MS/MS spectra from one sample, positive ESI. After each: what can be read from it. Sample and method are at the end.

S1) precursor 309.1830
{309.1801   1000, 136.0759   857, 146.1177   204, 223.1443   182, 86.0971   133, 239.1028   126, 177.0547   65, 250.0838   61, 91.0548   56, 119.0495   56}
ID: Likely formula C16H24N2O4 ([M+H]+, ion C16H25N2O4+). Estimated probability 0.83. Eluted at 4.0 min.
Fragment ions: 309.1801 precursor; 239.1028 C11H15N2O4+ loss of C5H10; 223.1443 C12H19N2O2+ loss of C4H6O2; 177.0547 C10H9O3+; 146.1177 C7H16NO2+; 136.0759 C8H10NO+; 119.0495 C8H7O+; 91.0548 C7H7+; 86.0971 C5H12N+

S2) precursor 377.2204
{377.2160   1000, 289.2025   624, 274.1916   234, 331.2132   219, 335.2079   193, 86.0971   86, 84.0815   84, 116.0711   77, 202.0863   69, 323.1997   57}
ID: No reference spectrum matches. Tentative formulas, best first: C19H29N4O4+, score 0.14. Small ions: 116.0711 C5H10NO2+, 86.0971 C5H12N+, 84.0815 C5H10N+. Eluted at 4.0 min.

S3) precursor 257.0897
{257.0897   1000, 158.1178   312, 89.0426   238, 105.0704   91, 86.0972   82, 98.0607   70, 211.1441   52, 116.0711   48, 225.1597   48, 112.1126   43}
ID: The ion is C12H14N2NaO3+. This ion alone may not settle the call. Eluted at 4.0 min.

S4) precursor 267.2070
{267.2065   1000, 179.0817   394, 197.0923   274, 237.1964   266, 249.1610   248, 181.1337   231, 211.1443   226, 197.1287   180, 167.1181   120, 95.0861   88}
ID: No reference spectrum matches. Formula: undetermined. Neutral losses: CH2O to 237.1964, C4H8 to 211.1443. Small ions: 95.0861 C7H11+. Eluted at 4.1 min.

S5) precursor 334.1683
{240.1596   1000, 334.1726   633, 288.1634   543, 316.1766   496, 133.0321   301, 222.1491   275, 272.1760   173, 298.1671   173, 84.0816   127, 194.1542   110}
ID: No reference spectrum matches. Formula: undetermined. Neutral losses: CH2O2 to 288.1634. Small ions: 84.0816 C5H10N+. Eluted at 4.1 min.

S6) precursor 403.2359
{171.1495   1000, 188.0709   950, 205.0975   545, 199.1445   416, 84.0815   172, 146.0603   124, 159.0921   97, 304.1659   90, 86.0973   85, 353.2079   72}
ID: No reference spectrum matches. Formula: undetermined. Small ions: 159.0921 C10H11N2+, 86.0973 C5H12N+, 84.0815 C5H10N+. Possible markers: 84.0815 (lysine or pipecolate immonium). Eluted at 4.1 min.

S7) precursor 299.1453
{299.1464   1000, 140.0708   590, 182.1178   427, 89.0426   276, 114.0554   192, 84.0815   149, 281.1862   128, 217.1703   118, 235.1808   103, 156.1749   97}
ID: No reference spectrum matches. Formula: undetermined. Small ions: 84.0815 C5H10N+. Possible markers: 84.0815 (lysine or pipecolate immonium). Eluted at 4.2 min.

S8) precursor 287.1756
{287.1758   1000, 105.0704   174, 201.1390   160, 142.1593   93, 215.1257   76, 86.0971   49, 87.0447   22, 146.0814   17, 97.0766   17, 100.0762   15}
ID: Ion formula probably C17H23N2O2+. Estimated probability 0.59. Eluted at 4.2 min.
Fragment ions: 287.1758 precursor; 201.1390 C13H17N2+ loss of C4H6O2; 105.0704 C8H9+; 100.0762 C5H10NO+; 97.0766 C5H9N2+; 87.0447 C4H7O2+; 86.0971 C5H12N+

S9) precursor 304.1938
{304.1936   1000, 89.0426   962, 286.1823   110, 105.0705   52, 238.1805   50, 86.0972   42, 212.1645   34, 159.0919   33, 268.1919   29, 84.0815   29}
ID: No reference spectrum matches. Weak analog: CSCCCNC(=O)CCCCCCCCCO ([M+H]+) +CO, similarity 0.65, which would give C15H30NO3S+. Tentative formulas, best first: C15H30NO3S+, score 0.90. The first would be C15H29NO3S as [M+H]+. Under C15H30NO3S+: assigned ions: 238.1805 C14H24NO2+, 105.0705 C8H9+, 89.0426 C4H9S+, 86.0972 C5H12N+. Eluted at 4.2 min.

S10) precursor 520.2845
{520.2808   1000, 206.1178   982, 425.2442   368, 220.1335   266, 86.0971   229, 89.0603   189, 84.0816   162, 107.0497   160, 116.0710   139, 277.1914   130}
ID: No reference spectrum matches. Formula: undetermined. Small ions: 116.0710 C5H10NO2+, 107.0497 C7H7O+, 89.0603 C4H9O2+, 86.0971 C5H12N+, 84.0816 C5H10N+. Possible markers: 89.0603 (polyethylene glycol unit), 86.0971 (leucine or isoleucine immonium), 84.0816 (lysine or pipecolate immonium). Eluted at 4.2 min.

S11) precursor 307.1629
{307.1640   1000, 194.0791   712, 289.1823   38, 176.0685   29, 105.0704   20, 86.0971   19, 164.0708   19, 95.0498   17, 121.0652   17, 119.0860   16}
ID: Likely formula C14H24N2O4 ([M+Na]+, ion C14H24N2NaO4+). Estimated probability 0.71. Eluted at 4.2 min.
Fragment ions: 307.1640 precursor; 194.0791 C8H13NNaO3+; 176.0685 C8H11NNaO2+

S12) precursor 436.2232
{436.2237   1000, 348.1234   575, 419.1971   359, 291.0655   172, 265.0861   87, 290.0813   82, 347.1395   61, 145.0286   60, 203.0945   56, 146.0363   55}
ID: Likely formula C25H29N3O4 ([M+H]+, ion C25H30N3O4+). Estimated probability 0.85. Eluted at 4.3 min.
Fragment ions: 436.2237 precursor; 419.1971 C25H27N2O4+ loss of NH3; 348.1234 C21H18NO4+ loss of C4H12N2; 347.1395 C21H19N2O3+ loss of C4H11NO; 291.0655 C18H11O4+; 290.0813 C18H12NO3+; 265.0861 C17H13O3+; 145.0286 C9H5O2+
Ranked candidates for C25H29N3O4 [M+H]+: Cadabicine, O=C1C=Cc2ccc(O)c(c2)Oc2ccc(cc2)C=CC(=O)NCCCNCCCCN1 (22%); O=C1C=Cc2ccc(cc2)Oc2cc(ccc2O)C=CC(=O)NCCCNCCCCN1 (in silico) (6%); not listed (72%)

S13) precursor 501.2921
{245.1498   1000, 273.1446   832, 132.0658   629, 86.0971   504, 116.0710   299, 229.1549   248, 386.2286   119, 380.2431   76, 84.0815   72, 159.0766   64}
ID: Ion formula probably C23H41N4O8+. Estimated probability 0.73. Eluted at 4.3 min.
Fragment ions: 386.2286 C18H32N3O6+; 380.2431 C21H34NO5+; 273.1446 C12H21N2O5+; 245.1498 C11H21N2O4+; 229.1549 C11H21N2O3+; 159.0766 C6H11N2O3+; 132.0658 C5H10NO3+; 116.0710 C5H10NO2+; 86.0971 C5H12N+; 84.0815 C5H10N+

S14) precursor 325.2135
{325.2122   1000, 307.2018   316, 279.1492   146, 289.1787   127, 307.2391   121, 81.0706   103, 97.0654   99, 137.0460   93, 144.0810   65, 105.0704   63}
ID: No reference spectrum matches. Formula: undetermined. Small ions: 105.0704 C8H9+, 97.0654 C6H9O+, 81.0706 C6H9+. Eluted at 4.3 min.

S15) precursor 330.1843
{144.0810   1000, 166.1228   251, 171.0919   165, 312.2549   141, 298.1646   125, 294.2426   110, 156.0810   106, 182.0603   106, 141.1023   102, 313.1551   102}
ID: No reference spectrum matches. Tentative formulas, best first: C15H28N3O3S+, score 0.63; C23H24NO+, score 0.36. The first would be C15H27N3O3S as [M+H]+. Under C15H28N3O3S+: assigned ions: 182.0603 C4H12N3O3S+, 171.0919 C11H11N2+, 166.1228 C10H16NO+, 156.0810 C11H10N+, 144.0810 C10H10N+, 141.1023 C7H13N2O+. Eluted at 4.3 min.

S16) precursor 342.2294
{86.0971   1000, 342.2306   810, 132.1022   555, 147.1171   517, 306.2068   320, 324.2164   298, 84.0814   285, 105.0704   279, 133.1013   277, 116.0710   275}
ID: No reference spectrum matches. Formula: undetermined. Small ions: 147.1171 C11H15+, 133.1013 C10H13+, 132.1022 C6H14NO2+, 116.0710 C5H10NO2+, 105.0704 C8H9+, 86.0971 C5H12N+, 84.0814 C5H10N+. Possible markers: 86.0971 (leucine or isoleucine immonium), 84.0814 (lysine or pipecolate immonium). Eluted at 4.4 min.

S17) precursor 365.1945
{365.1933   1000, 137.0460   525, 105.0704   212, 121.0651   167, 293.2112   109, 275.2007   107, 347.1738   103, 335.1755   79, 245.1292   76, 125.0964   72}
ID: Ion formula probably C18H30NaO6+. This ion alone may not settle the call. Eluted at 4.4 min.

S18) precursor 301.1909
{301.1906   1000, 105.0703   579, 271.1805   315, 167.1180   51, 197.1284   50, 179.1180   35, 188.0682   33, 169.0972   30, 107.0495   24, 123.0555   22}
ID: Likely formula C18H24N2O2 ([M+H]+, ion C18H25N2O2+). Estimated probability 0.80. Eluted at 4.4 min.
Fragment ions: 301.1906 precursor; 271.1805 C17H23N2O+ loss of CH2O; 197.1284 C10H17N2O2+; 179.1180 C10H15N2O+; 169.0972 C8H13N2O2+; 167.1180 C9H15N2O+; 107.0495 C7H7O+; 105.0703 C8H9+

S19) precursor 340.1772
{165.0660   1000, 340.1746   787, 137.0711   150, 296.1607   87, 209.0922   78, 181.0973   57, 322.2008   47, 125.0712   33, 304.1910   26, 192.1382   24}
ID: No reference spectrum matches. Formula: undetermined. Eluted at 4.4 min.

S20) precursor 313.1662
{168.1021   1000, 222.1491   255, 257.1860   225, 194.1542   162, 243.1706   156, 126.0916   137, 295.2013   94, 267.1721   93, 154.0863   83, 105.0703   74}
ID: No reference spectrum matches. Tentative formulas, best first: C17H21N4O2+, score 0.12. Small ions: 126.0916 C7H12NO+, 105.0703 C8H9+. Eluted at 4.4 min.

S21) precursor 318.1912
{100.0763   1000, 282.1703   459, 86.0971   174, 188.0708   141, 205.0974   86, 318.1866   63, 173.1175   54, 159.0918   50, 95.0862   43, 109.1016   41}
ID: Ion formula probably C15H28NO6+. This spectrum alone may not be enough to confirm it. Estimated probability 0.69. Eluted at 4.5 min.
Fragment ions: 282.1703 C15H24NO4+ loss of 2 H2O; 173.1175 C9H17O3+; 109.1016 C8H13+; 95.0862 C7H11+

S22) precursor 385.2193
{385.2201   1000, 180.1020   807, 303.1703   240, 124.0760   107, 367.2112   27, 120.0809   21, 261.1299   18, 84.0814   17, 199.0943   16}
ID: The ion is C18H34NaO7+. This ion alone may not settle the call. Much of the strong signal is not assigned to this ion. Eluted at 4.5 min.

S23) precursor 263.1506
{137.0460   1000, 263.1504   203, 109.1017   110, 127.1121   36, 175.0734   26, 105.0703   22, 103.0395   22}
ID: Ion formula probably C12H23O6+. A better scan would help confirm this. Much of the strong signal is not assigned to this ion. Eluted at 4.5 min.

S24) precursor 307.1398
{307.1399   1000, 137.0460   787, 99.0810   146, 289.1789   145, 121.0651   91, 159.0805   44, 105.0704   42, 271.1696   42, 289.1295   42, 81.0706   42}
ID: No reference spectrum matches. Tentative formulas, best first: C14H19N4O4+, score 0.60. The first would be C14H18N4O4 as [M+H]+. Under C14H19N4O4+: assigned ions: 289.1295 C14H17N4O3+, 159.0805 C11H11O+, 137.0460 C5H5N4O+, 121.0651 C8H9O+, 105.0704 C8H9+, 99.0810 C6H11O+, 81.0706 C6H9+. Eluted at 4.6 min.

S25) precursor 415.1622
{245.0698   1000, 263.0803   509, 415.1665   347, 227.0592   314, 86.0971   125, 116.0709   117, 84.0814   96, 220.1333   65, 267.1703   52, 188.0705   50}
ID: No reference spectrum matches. Tentative formulas, best first: C20H23N4O6+, score 0.19. Small ions: 116.0709 C5H10NO2+, 86.0971 C5H12N+, 84.0814 C5H10N+. Eluted at 4.6 min.

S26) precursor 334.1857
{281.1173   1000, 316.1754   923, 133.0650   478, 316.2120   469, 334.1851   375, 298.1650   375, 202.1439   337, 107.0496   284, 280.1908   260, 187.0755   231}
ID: Ion formula probably C15H28NO7+. Estimated probability 0.53. Eluted at 4.6 min.
Fragment ions: 334.1851 precursor; 316.1754 C15H26NO6+ loss of H2O; 298.1650 C15H24NO5+ loss of 2 H2O; 202.1439 C10H20NO3+; 187.0755 C12H11O2+; 133.0650 C9H9O+; 107.0496 C7H7O+

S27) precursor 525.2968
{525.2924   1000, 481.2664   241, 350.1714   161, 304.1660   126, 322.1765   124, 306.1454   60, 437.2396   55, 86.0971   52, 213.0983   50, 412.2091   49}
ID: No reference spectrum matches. Formula: undetermined. Small ions: 86.0971 C5H12N+. Possible markers: 86.0971 (leucine or isoleucine immonium). Eluted at 4.7 min.

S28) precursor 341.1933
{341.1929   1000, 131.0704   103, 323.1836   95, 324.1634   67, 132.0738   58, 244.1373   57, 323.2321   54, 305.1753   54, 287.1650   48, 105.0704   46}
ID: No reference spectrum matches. Formula: undetermined. Neutral losses: H2O to 323.1836. Small ions: 105.0704 C8H9+. Eluted at 4.7 min.

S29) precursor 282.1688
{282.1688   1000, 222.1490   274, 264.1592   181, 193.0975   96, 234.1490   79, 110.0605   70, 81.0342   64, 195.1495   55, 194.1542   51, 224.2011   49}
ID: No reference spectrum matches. Formula: undetermined. Neutral losses: H2O to 264.1592, C2H4O2 to 222.1490. Small ions: 110.0605 C6H8NO+, 81.0342 C5H5O+. Eluted at 4.9 min.

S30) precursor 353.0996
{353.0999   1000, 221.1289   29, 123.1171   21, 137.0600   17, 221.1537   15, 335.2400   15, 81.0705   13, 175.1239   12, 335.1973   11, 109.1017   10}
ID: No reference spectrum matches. Tentative formulas, best first: C16H21N2O3S2+, score 0.10. Small ions: 123.1171 C9H15+, 109.1017 C8H13+, 81.0705 C6H9+. Eluted at 4.9 min.

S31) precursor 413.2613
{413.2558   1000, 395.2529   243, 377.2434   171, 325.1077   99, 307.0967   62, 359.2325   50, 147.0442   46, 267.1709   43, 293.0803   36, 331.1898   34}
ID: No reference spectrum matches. Formula: undetermined. Eluted at 5.0 min.

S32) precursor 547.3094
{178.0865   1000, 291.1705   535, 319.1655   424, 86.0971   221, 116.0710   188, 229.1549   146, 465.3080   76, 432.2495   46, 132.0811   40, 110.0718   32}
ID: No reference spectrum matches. Formula: undetermined. Small ions: 116.0710 C5H10NO2+, 86.0971 C5H12N+. Possible markers: 86.0971 (leucine or isoleucine immonium). Eluted at 5.1 min.

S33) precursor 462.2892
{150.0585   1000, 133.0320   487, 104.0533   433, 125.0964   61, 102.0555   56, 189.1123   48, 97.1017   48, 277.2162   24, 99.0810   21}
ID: Ion formula probably C23H44NO6S+. Estimated probability 0.72. Eluted at 5.1 min.
Fragment ions: 189.1123 C9H17O4+; 150.0585 C5H12NO2S+; 133.0320 C5H9O2S+; 125.0964 C8H13O+; 104.0533 C4H10NS+; 102.0555 C4H8NO2+; 97.1017 C7H13+

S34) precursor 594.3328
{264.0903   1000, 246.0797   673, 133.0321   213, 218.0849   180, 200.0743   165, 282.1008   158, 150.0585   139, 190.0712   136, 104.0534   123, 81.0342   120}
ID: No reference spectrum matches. Tentative formulas, best first: C28H52NO10S+, score 0.15. Small ions: 81.0342 C5H5O+. Eluted at 5.1 min.

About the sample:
Source: Mus musculus
MS platform: Q Exactive
Preparation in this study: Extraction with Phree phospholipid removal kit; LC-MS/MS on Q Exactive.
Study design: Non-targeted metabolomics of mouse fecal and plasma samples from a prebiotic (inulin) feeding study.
Treatment: inulin prebiotic
Extract: Phree phospholipid removal kit
Material: feces
Title: Plasma and Fecal Samples
Tags: metabolomics, plasma
